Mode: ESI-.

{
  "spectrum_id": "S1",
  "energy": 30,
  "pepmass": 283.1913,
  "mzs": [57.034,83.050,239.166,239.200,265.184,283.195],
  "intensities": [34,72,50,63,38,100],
  "ann": ["C3H5O-","C5H7O-","C14H23O3- loss of C2H4O","","",""]
}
Ion C16H27O4-, likely [M-H]- of C16H28O4; structure open. The spectrum may be mixed. It comes off at 9.9 min.
Possible structures for C16H28O4 [M-H]- (probability): Koninginin A, CCCCCCC1OC23OC1CCC2C(O)CCC3O: 0.34; 10-Hexyl-11,12-dioxatricyclo[7.2.1.01,6]dodecane-2,3-diol, CCCCCCC1OC23OC1CCC2CCC(O)C3O: 0.05; Koninginin C, CCCCCCC1OC23OC1CCC2CC(O)CC3O: 0.04; something else: 0.57

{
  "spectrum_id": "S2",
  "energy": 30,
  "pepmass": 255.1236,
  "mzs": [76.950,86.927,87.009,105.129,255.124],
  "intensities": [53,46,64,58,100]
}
Tentative composition C13H19O5-. The spectrum may be mixed. It comes off at 9.9 min.

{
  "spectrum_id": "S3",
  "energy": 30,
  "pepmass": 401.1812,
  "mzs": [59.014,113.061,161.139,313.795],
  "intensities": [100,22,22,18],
  "ann": ["C2H3O2-","C6H9O2-","",""]
}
Tentative composition C19H29O9-. The spectrum may be mixed. It comes off at 9.9 min.

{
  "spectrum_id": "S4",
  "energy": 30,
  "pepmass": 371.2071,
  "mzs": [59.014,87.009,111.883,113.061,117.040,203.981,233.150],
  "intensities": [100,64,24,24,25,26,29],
  "ann": ["C2H3O2-","C3H3O3-","","C6H9O2-","","",""]
}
The ion is C19H31O7-. This scan alone may not settle the call. The spectrum may be mixed. It comes off at 9.9 min.

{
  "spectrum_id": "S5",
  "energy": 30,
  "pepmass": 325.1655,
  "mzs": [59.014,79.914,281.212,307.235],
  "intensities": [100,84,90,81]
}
Tentative composition C17H25O6-. This ion alone may not settle the call. The spectrum may be mixed. It comes off at 9.9 min.

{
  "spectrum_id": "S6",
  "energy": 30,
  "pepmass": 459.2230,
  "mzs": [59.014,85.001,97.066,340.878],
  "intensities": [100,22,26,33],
  "ann": ["C2H3O2-","","C6H9O-",""]
}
Tentative composition C22H35O10-. The spectrum may be mixed. It comes off at 9.9 min.

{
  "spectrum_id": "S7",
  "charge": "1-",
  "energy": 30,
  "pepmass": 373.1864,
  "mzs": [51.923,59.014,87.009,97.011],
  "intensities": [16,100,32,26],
  "ann": ["","C2H3O2-","C3H3O3-",""]
}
Tentative composition C18H29O8-. It comes off at 9.9 min.

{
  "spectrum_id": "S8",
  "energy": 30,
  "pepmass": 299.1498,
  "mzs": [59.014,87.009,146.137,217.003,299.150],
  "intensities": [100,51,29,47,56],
  "ann": ["C2H3O2-","C3H3O3-","","","C15H23O6- (precursor)"]
}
Tentative composition C15H23O6-. The spectrum may be mixed. It comes off at 9.9 min.

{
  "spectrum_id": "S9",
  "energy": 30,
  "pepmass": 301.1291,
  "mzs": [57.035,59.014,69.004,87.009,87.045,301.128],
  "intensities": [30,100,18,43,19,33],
  "ann": ["C3H5O-","C2H3O2-","","C3H3O3-","C4H7O2-","C14H21O7- (precursor)"]
}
Tentative composition C14H21O7-. The spectrum may be mixed. It comes off at 9.9 min.

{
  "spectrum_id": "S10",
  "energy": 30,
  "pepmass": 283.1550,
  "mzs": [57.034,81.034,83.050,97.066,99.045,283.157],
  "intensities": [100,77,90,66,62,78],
  "ann": ["C3H5O-","C5H5O-","C5H7O-","C6H9O-","C5H7O2-","C15H23O5- (precursor)"]
}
Ion C15H23O5-, likely [M-H]- of C15H24O5; structure open. The spectrum may be mixed. It comes off at 9.9 min.

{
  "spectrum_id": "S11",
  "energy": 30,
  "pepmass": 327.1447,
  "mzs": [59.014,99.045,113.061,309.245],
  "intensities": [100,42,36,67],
  "ann": ["C2H3O2-","C5H7O2-","C6H9O2-",""]
}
Tentative composition C16H23O7-. This scan alone may not settle the call. The spectrum may be mixed. It comes off at 9.9 min.

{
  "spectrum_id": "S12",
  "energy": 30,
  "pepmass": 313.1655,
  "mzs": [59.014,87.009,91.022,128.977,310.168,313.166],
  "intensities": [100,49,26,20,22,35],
  "ann": ["C2H3O2-","C3H3O3-","","","","C16H25O6- (precursor)"]
}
Tentative composition C16H25O6-. The spectrum may be mixed. It comes off at 9.9 min.

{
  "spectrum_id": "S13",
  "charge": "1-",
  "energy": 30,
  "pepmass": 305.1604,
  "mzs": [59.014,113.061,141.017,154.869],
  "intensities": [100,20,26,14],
  "ann": ["C2H3O2-","C6H9O2-","",""]
}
The ion is C14H25O7-. This scan alone may not settle the call. It comes off at 9.9 min.

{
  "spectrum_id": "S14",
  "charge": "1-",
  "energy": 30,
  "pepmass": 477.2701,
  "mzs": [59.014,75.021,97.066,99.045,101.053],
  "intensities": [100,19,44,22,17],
  "ann": ["C2H3O2-","","C6H9O-","C5H7O2-",""]
}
Tentative composition C23H41O10-. This ion alone may not settle the call. The spectrum may be mixed. It comes off at 9.9 min.

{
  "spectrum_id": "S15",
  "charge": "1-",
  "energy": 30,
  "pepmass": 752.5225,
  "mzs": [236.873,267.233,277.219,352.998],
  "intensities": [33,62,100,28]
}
Tentative composition C42H75NO8P-. It comes off at 9.9 min.

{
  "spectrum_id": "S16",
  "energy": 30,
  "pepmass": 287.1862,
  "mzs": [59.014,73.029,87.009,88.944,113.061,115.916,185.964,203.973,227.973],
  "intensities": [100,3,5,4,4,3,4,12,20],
  "ann": ["C2H3O2-","","C3H3O3-","","C6H9O2-","","","",""]
}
Tentative composition C15H27O5-. This ion alone may not settle the call. The spectrum may be mixed. It comes off at 9.9 min.

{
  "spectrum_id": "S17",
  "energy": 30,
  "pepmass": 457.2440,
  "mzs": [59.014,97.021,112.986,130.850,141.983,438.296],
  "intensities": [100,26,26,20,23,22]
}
Tentative composition C23H37O9-. This scan alone may not settle the call. Much of the strong signal is not assigned to this ion. The spectrum may be mixed. It comes off at 9.9 min.

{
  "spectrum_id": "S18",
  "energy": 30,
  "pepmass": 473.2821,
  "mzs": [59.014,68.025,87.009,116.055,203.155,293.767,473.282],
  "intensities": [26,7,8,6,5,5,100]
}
No formula scored well. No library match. The spectrum may be mixed. It comes off at 9.9 min.

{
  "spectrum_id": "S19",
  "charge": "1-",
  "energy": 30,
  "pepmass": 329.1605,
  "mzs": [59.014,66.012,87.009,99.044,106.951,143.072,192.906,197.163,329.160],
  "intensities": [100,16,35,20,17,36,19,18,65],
  "ann": ["C2H3O2-","","C3H3O3-","","","C7H11O3-","","","C16H25O7- (precursor)"]
}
Tentative composition C16H25O7-. This scan alone may not settle the call. The spectrum may be mixed. It comes off at 9.9 min.

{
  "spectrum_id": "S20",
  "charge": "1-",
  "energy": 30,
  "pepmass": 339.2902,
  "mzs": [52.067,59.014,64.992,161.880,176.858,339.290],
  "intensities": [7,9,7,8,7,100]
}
Tentative composition C21H39O3-. The spectrum may be mixed. It comes off at 9.9 min.

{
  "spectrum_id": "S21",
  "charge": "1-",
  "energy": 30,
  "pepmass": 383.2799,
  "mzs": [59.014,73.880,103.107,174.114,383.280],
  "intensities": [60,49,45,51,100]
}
Tentative composition C22H39O5-. The spectrum may be mixed. It comes off at 9.9 min.

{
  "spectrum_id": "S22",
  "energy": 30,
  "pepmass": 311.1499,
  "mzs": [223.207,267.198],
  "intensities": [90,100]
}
Tentative composition C16H23O6-. This ion alone may not settle the call. The spectrum may be mixed. It comes off at 9.9 min.

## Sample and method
MS platform: Thermo Orbitrap ID-X Tribrid
Sample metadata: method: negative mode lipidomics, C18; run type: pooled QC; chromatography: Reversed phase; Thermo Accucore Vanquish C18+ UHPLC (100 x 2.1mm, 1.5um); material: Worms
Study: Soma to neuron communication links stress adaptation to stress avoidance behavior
